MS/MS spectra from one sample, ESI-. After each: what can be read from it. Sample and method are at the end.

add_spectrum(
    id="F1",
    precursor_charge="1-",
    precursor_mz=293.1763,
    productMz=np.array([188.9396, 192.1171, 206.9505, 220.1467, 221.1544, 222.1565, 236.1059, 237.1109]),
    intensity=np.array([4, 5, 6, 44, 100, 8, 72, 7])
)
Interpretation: [M-H]- of C17H26O4; a weak lead is CC(C)(C)C1=CC(O)(CCC(=O)O)C=C(C(C)(C)C)C1=O or something close to it. Class: Prenol lipids. (p = 0.51). tR 825 s.
Chance of each structure for C17H26O4 [M-H]-: 0.34 CC(C)(C)C1=CC(O)(CCC(=O)O)C=C(C(C)(C)C)C1=O | 0.10 2-(3,5-ditert-butyl-4-hydroxyphenoxy)propanoic acid, CC(Oc1cc(C(C)(C)C)c(O)c(C(C)(C)C)c1)C(=O)O | 0.56 none of these

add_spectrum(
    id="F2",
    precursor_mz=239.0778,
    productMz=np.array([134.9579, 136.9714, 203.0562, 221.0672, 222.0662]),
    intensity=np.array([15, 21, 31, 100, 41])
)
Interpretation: Precursor loses H2O to 221.0672, 2 H2O to 203.0562. C8H15O8-; most likely C8H16O8 as [M-H]-. No structure assigned. This scan alone may not settle the call. (p = 0.78). tR 823 s.

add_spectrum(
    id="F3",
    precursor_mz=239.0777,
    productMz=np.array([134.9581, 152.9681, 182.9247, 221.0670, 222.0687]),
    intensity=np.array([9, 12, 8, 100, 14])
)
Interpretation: Precursor loses H2O to 221.0670. Fragment formulas: 221.0670 C8H13O7-, 152.9681 C2HO8-. Best ion formula, uncertain: C8H15O8-. (p = 0.81). tR 824 s.

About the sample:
Organism or sample type: Asparagopsis taxiformis
Instrument: Bruker timsTOF
Preparation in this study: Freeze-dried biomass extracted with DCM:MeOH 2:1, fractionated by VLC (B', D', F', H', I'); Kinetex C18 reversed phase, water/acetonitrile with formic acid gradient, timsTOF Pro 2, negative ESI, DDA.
Sample metadata: sampling year: 2022; time: Winter; material: gametophyte thalli; fractiontype: I'; temp: 21
Dataset: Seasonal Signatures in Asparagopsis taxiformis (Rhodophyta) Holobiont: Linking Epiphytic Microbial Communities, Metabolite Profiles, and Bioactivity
